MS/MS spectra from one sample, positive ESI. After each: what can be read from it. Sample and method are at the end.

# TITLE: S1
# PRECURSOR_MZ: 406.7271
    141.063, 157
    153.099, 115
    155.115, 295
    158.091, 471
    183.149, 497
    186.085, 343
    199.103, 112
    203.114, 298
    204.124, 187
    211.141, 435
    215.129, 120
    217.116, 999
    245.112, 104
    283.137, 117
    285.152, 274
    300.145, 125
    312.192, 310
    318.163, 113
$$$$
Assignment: Low-mass fragments fit 158.091 C6H12N3O2+. No formula scored well. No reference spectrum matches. tR 191 s.

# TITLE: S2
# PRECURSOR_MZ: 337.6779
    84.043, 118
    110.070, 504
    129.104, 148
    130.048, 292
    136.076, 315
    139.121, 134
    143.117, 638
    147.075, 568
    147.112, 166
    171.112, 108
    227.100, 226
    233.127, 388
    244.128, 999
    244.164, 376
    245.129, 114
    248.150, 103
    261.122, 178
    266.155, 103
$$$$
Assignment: Low-mass fragments fit 130.048 C5H8NO3+, 110.070 C5H8N3+. Often a marker: 110.070 (histidine immonium); isomers are possible. No formula scored well. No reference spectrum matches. tR 185 s.

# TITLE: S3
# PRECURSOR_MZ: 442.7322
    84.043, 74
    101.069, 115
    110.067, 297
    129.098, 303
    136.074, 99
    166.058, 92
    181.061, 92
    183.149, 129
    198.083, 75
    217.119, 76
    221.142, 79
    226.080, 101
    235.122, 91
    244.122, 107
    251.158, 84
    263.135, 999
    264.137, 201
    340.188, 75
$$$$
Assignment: Low-mass fragments fit 136.074 C8H10NO+, 84.043 C4H6NO+. No formula scored well. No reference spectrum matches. tR 189 s.

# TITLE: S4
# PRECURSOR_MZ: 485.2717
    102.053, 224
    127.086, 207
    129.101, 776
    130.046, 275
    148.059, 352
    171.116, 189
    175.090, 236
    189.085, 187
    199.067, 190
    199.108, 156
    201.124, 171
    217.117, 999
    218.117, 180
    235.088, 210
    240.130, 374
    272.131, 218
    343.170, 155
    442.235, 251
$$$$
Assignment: Low-mass fragments fit 171.116 C13H15+, 129.101 C6H13N2O+, 127.086 C6H11N2O+. No formula scored well. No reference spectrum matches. tR 185 s.

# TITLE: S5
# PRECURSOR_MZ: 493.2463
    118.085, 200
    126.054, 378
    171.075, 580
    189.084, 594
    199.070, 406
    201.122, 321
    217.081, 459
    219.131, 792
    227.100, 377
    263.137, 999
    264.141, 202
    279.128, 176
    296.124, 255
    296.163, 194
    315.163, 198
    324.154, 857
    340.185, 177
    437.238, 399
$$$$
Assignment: Low-mass fragments fit 171.075 C7H11N2O3+, 118.085 C5H12NO2+. No formula scored well. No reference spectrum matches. tR 199 s.

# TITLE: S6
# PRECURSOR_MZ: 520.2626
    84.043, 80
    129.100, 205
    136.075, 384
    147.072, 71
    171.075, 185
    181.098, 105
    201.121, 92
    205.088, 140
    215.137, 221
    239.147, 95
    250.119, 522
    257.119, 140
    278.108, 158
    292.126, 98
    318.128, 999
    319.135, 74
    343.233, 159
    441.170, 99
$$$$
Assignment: Low-mass fragments fit 136.075 C8H10NO+. Often a marker: 136.075 (tyrosine immonium); isomers are possible. No formula scored well. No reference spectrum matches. tR 179 s.

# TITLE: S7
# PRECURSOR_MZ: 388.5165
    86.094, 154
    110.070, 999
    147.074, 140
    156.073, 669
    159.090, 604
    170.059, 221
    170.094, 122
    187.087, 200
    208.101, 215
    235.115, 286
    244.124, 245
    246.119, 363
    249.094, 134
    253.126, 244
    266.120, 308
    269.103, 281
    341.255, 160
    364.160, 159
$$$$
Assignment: Low-mass fragments fit 170.094 C12H12N+, 159.090 C10H11N2+, 147.074 C5H11N2O3+, 110.070 C5H8N3+. Often a marker: 159.090 (tryptophan immonium), 110.070 (histidine immonium); isomers are possible. No formula scored well. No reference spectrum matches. tR 192 s.

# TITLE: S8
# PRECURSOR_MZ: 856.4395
    173.093, 99
    186.119, 111
    214.115, 100
    244.124, 97
    284.121, 523 [C12H18N3O5+]
    369.208, 125
    397.201, 512
    398.201, 78
    407.184, 88
    496.274, 203
    497.276, 173
    610.313, 124
    611.324, 77
    643.325, 999
    644.344, 225
    645.324, 125
    709.388, 125
    856.435, 267 [C37H62N9O14+ (precursor)]
$$$$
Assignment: Likely formula C37H61N9O14 ([M+H]+, ion C37H62N9O14+). Class: Carboxylic acids and derivatives. (p = 0.78). tR 191 s.
Candidates for C37H61N9O14 [M+H]+, with the chance of each: CCC(C)C(NC(=O)C(CCC(=O)O)NC(=O)CNC(=O)C1CCCN1C(=O)C(NC(=O)C(N)CC(N)=O)C(C)C)C(=O)NC(C(=O)NC(CCC(=O)O)C(=O)O)C(C)C (in silico), p=7%; CC(C)CC(NC(=O)C(CCC(=O)O)NC(=O)CNC(=O)C1CCCN1C(=O)C(NC(=O)C(N)CC(N)=O)C(C)C)C(=O)NC(C(=O)NC(CCC(=O)O)C(=O)O)C(C)C (in silico), p=4%; something else, p=89%

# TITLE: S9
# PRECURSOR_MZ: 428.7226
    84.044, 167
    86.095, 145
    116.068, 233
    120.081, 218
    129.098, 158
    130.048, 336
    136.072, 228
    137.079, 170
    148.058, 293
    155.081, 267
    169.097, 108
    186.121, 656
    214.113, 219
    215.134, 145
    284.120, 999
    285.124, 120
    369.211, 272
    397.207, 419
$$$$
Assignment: Low-mass fragments fit 130.048 C5H8NO3+, 86.095 C5H12N+, 84.044 C4H6NO+. Often a marker: 84.044 (glutamate or glutamine fragment); isomers are possible. No formula scored well. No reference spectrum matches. tR 195 s.

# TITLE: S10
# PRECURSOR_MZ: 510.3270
    86.096, 74 [C5H12N+]
    102.055, 86 [C4H8NO2+]
    129.100, 246 [C6H13N2O+]
    145.062, 62
    148.059, 111
    155.079, 68 [C7H11N2O2+]
    183.146, 62
    187.107, 81 [C8H15N2O3+]
    199.071, 156 [C8H11N2O4+]
    199.145, 212
    213.121, 999 [C10H17N2O3+]
    214.123, 193
    215.138, 68
    240.135, 253
    244.168, 90 [C16H22NO+]
    274.101, 132 [C10H16N3O6+]
    312.198, 78
    339.200, 66 [C16H27N4O4+]
$$$$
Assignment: Ion formula probably C25H44N5O6+. A better scan would help confirm this. (p = 0.70). tR 186 s.

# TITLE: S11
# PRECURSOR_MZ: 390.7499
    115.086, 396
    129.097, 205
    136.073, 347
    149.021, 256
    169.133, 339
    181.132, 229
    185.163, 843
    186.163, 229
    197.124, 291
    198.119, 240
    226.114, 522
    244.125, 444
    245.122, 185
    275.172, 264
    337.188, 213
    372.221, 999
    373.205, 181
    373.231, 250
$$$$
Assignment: Low-mass fragments fit 115.086 C5H11N2O+. No formula scored well. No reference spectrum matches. tR 181 s.

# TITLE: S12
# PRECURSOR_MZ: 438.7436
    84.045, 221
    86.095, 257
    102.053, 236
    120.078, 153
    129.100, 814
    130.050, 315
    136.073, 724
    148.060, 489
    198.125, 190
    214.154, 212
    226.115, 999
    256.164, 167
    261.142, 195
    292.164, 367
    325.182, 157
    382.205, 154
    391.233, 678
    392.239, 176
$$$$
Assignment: Low-mass fragments fit 86.095 C5H12N+. Often a marker: 86.095 (leucine or isoleucine immonium); isomers are possible. No formula scored well. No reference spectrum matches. tR 203 s.

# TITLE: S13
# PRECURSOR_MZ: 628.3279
    127.082, 82
    129.104, 80
    155.080, 354 [C7H11N2O2+]
    173.126, 93
    186.121, 190 [C8H16N3O2+]
    187.066, 281
    201.084, 203 [C6H11N5O3+•]
    214.113, 94
    240.129, 77 [C6H18N5O5+]
    243.132, 232 [C11H19N2O4+]
    256.128, 144 [C12H14N7+]
    270.140, 134
    284.119, 663
    285.125, 230
    302.132, 102
    397.218, 85 [C21H33O7+]
    415.212, 999
    416.216, 158
$$$$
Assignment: Likely formula C27H45N7O10 ([M+H]+, ion C27H46N7O10+). A better scan would help confirm this. (p = 0.86). tR 193 s.

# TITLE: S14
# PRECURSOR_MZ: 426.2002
    84.076, 41
    102.055, 41 [C4H8NO2+]
    103.052, 39
    116.069, 148 [C5H10NO2+]
    119.047, 47 [C8H7O+]
    120.079, 581 [C8H10N+]
    121.082, 63
    127.082, 75
    136.075, 999 [C8H10NO+]
    137.078, 49
    141.100, 96 [C7H13N2O+]
    148.060, 44 [C5H10NO4+]
    155.079, 275 [C7H11N2O2+]
    169.097, 54
    186.121, 122 [C8H16N3O2+]
    256.129, 72
    283.146, 50 [C22H19+]
    284.124, 245
$$$$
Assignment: Tentatively Phe-Tyr-Pro, NC(Cc1ccccc1)C(=O)NC(Cc1ccc(O)cc1)C(=O)N1CCCC1C(=O)O or a related isomer (C23H27N3O5, [M+H]+). (p = 0.60). tR 198 s.
Candidates for C23H27N3O5 [M+H]+, with the chance of each: Phe-Tyr-Pro, NC(Cc1ccccc1)C(=O)NC(Cc1ccc(O)cc1)C(=O)N1CCCC1C(=O)O, p=60%; Tyr-Phe-Pro, NC(Cc1ccc(O)cc1)C(=O)NC(Cc1ccccc1)C(=O)N1CCCC1C(=O)O, p=9%; something else, p=31%

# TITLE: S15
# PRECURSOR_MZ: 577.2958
    132.101, 99 [C6H14NO2+]
    136.071, 181
    155.078, 89
    175.086, 254
    181.094, 132 [C7H11N5O+•]
    203.080, 373 [C11H11N2O2+]
    229.151, 271
    245.078, 103 [C14H13O4+]
    286.172, 740 [C11H22N6O3+•]
    292.127, 282 [C14H18N3O4+]
    293.132, 93
    301.072, 999
    332.124, 200
    349.148, 109 [C16H21N4O5+]
    358.163, 136 [C20H24NO5+]
    376.168, 192 [C15H26N3O8+]
    447.150, 169
    577.295, 333 [C27H41N6O8+ (precursor)]
$$$$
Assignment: Likely formula C27H40N6O8 ([M+H]+, ion C27H41N6O8+). (p = 0.87). tR 193 s.
Candidates for C27H40N6O8 [M+H]+, with the chance of each: CC(C)CC(NC(=O)C1CCCN1C(=O)CNC(=O)C(CCC(N)=O)NC(=O)C(N)Cc1ccc(O)cc1)C(=O)O (in silico), p=8%; CCC(C)C(NC(=O)C1CCCN1C(=O)CNC(=O)C(CCC(N)=O)NC(=O)C(N)Cc1ccc(O)cc1)C(=O)O (in silico), p=3%; something else, p=89%

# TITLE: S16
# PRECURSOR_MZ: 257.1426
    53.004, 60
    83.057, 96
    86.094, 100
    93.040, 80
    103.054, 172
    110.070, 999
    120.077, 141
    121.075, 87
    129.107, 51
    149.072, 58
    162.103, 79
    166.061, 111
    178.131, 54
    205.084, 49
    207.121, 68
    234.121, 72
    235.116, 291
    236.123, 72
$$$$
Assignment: Low-mass fragments fit 121.075 C7H9N2+, 110.070 C5H8N3+. Often a marker: 110.070 (histidine immonium); isomers are possible. No formula scored well. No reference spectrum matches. tR 194 s.

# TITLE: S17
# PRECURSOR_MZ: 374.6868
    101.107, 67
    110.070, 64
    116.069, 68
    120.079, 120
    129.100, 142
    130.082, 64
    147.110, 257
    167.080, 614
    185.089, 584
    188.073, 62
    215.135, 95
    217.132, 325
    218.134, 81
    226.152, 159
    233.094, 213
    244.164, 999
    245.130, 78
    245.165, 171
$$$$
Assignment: Low-mass fragments fit 167.080 C8H11N2O2+, 120.079 C8H10N+, 116.069 C5H10NO2+, 110.070 C5H8N3+. No formula scored well. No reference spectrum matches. tR 198 s.

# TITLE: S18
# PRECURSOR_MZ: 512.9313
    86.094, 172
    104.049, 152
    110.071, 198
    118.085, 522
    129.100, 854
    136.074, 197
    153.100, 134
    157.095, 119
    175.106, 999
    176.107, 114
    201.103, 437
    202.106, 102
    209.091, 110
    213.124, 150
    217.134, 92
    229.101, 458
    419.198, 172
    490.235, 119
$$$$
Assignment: Low-mass fragments fit 118.085 C5H12NO2+, 104.049 C7H6N+. No formula scored well. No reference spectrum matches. tR 201 s.

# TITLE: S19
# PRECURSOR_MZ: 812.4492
    183.146, 131
    186.086, 158 [C7H12N3O3+]
    211.139, 121
    217.116, 368 [C9H17N2O4+]
    257.154, 77 [C6H21N6O5+]
    285.153, 299
    294.183, 156 [C20H24NO+]
    312.188, 859 [C15H26N3O4+]
    313.195, 178
    318.165, 360
    383.190, 75
    497.276, 77
    510.283, 66
    528.299, 999
    529.302, 240
    596.337, 218
    597.315, 130 [C22H45N8O11+]
    812.441, 78 [C36H62N9O12+ (precursor)]
$$$$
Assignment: Likely formula C36H61N9O12 ([M+H]+, ion C36H62N9O12+). (p = 0.78). tR 192 s.

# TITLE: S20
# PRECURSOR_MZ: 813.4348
    183.153, 193
    187.075, 117
    199.106, 91 [C9H15N2O3+]
    211.142, 243 [C11H19N2O2+]
    217.117, 448
    240.125, 94
    285.149, 128 [C7H21N6O6+]
    286.136, 89
    294.179, 168 [C15H24N3O3+]
    312.189, 827
    313.188, 176 [C19H25N2O2+]
    318.163, 503
    319.171, 122
    510.285, 116
    528.296, 999
    529.301, 560
    597.320, 361
    598.338, 159
$$$$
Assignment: Likely formula C36H60N8O13 ([M+H]+, ion C36H61N8O13+). A better scan would help confirm this. (p = 0.73). tR 193 s.

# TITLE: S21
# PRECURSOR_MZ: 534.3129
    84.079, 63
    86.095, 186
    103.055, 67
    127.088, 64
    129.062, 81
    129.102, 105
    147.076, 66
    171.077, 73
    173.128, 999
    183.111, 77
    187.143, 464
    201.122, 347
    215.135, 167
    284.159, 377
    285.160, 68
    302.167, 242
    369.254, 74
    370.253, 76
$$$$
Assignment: Low-mass fragments fit 129.102 C6H13N2O+, 86.095 C5H12N+. Often a marker: 86.095 (leucine or isoleucine immonium); isomers are possible. No formula scored well. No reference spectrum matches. tR 199 s.

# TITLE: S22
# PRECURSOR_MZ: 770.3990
    155.081, 58 [C7H11N2O2+]
    186.085, 84 [C7H12N3O3+]
    226.115, 419
    227.117, 114
    229.157, 107 [C16H21O+]
    230.111, 77 [C9H16N3O4+]
    281.159, 72 [C13H21N4O3+]
    299.168, 145
    354.214, 59 [C21H28N3O2+]
    355.158, 218
    356.161, 89
    455.202, 81
    472.235, 999
    473.239, 138
    507.249, 66
    653.345, 81 [C30H49N6O10+]
    753.385, 72
    770.404, 254 [C33H56N9O12+ (precursor)]
$$$$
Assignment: Ion formula probably C33H56N9O12+. (p = 0.65). tR 196 s.

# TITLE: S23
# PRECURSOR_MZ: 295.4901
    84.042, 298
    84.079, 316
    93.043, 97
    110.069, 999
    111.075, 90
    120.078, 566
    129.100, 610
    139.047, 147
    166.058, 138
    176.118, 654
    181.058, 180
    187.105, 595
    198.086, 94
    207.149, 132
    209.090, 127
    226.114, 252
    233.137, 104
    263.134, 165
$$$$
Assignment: Low-mass fragments fit 93.043 C5H5N2+. No formula scored well. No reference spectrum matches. tR 189 s.

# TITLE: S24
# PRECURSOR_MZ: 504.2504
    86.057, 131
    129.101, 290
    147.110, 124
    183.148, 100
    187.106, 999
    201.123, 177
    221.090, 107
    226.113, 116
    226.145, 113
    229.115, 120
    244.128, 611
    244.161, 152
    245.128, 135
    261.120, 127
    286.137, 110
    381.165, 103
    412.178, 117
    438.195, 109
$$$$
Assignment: Low-mass fragments fit 129.101 C6H13N2O+. No formula scored well. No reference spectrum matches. tR 184 s.

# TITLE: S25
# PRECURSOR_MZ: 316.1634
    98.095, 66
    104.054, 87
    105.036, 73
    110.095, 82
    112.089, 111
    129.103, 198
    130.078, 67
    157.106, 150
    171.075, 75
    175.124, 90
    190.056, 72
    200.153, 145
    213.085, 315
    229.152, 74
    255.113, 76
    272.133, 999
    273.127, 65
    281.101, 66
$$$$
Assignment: Low-mass fragments fit 171.075 C7H11N2O3+, 110.095 C7H12N+. No formula scored well. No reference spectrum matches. tR 189 s.

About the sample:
Source: Mus musculus
MS platform: maXis
Preparation in this study: Fecal cultures exposed to bile acid conjugates, extracted, and analysed by LC-MS/MS on a Bruker maXis qTOF.
Study design: Fecal cultures were incubated with microbially conjugated bile acids (amino acid conjugates of Gly, Ile, Leu, Phe, Tyr) at three concentrations. Blanks, extraction blanks, no-sample wells and unexposed fecal samples serve as controls.
Treatment: Phe-conjugated bile acid
Method: LC-MS maXis
Material: fecal culture
Dose: 5 uM
Project: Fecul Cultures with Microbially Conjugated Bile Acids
